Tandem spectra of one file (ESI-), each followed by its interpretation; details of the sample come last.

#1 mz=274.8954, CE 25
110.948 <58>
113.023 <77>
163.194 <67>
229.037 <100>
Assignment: Likely inorganic or metal-containing ion. This scan alone may not settle the call. Confidence 0.66. tR 54 s.

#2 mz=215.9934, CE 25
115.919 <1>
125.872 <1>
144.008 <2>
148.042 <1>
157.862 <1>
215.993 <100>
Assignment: Likely inorganic or metal-containing ion. This scan alone may not settle the call. Confidence 0.78. The spectrum may be mixed. tR 58 s.

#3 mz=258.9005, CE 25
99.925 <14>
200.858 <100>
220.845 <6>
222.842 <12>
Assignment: Likely inorganic or metal-containing ion. Confidence 0.80. tR 54 s.

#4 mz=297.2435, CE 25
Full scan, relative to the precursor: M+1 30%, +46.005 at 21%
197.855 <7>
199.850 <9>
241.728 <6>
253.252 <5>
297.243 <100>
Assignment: Ion formula C18H33O3-; adduct and structure open. tR 52 s.

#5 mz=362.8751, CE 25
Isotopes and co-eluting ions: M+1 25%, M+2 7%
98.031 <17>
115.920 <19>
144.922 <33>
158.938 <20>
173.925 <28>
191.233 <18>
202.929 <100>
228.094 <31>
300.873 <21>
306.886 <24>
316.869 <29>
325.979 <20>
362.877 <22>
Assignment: Likely inorganic or metal-containing ion. Confidence 0.65. tR 53 s.

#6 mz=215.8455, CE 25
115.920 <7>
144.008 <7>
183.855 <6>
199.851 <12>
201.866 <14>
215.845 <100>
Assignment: Likely inorganic or metal-containing ion. Confidence 0.80. The spectrum may be mixed. tR 51 s.

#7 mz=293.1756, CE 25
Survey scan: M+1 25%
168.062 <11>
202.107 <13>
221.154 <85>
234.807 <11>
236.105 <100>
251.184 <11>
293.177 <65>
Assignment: Best ion formula, uncertain: C17H25O4-. Confidence 0.81. tR 55 s.

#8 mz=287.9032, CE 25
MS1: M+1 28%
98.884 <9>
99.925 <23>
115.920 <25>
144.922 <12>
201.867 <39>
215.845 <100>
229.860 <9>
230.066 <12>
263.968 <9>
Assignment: Likely inorganic or metal-containing ion. Confidence 0.80. tR 51 s.

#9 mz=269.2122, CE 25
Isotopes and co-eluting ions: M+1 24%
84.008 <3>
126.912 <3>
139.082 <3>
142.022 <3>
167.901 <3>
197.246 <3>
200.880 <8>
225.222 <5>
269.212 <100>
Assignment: Ion formula C16H29O3-; adduct and structure open. This scan alone may not settle the call. tR 51 s.

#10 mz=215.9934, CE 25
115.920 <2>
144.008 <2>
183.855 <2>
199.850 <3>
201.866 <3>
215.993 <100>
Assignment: Likely inorganic or metal-containing ion. Confidence 0.80. The spectrum may be mixed. tR 50 s.

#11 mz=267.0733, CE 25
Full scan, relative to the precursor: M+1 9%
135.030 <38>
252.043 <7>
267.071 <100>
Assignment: Formula candidates: C10H19O4S2- (52% of fragment height). Precursor loses C5H8O4 to 135.030. tR 65 s.

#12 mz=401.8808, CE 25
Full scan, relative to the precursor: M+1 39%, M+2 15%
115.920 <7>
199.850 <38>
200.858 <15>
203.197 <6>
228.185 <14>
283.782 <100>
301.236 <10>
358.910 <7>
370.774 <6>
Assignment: Likely inorganic or metal-containing ion. Confidence 0.80. tR 49 s.

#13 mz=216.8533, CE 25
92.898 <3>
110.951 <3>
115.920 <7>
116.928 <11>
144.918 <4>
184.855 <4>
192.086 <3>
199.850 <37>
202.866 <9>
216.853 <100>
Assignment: Likely inorganic or metal-containing ion. Confidence 0.80. The spectrum may be mixed. tR 52 s.

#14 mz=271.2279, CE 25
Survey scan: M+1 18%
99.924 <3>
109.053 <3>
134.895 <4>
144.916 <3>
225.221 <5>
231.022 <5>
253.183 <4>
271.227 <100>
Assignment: Ion formula C16H31O3-; adduct and structure open. tR 53 s.

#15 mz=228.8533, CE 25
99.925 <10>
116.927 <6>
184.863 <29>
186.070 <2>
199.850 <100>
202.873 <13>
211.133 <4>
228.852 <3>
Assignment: Likely inorganic or metal-containing ion. Confidence 0.80. The spectrum may be mixed. tR 49 s.

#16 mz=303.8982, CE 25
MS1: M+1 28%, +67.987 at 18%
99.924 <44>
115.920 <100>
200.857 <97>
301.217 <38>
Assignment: Likely inorganic or metal-containing ion. Confidence 0.80. tR 52 s.

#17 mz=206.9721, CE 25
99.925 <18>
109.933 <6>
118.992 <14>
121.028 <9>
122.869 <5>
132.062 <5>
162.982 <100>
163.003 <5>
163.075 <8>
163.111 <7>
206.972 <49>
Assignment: Likely inorganic or metal-containing ion. This scan alone may not settle the call. Confidence 0.78. The spectrum may be mixed. tR 48 s.

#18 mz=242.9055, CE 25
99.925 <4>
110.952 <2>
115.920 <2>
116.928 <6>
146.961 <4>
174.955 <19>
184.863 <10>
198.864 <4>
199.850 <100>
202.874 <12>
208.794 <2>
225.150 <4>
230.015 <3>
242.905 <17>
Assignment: Likely inorganic or metal-containing ion. Confidence 0.80. tR 53 s.

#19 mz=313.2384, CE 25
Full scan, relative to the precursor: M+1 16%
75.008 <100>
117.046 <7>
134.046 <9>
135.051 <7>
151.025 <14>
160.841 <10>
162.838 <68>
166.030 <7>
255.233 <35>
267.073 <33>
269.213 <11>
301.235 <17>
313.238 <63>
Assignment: Best ion formula, uncertain: C18H33O4-. tR 57 s.

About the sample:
Organism or sample type: Mus musculus
MS platform: Thermo Q Exactive Plus Orbitrap
This injection: material: liver; genotype: wild type; treatment: 24 h fasting, no NAC; method: negative mode, reversed phase C18; chromatography: Reversed phase; ACQUITY UPLC CSH C18 (100 x 2.1mm,1.7um)
Title: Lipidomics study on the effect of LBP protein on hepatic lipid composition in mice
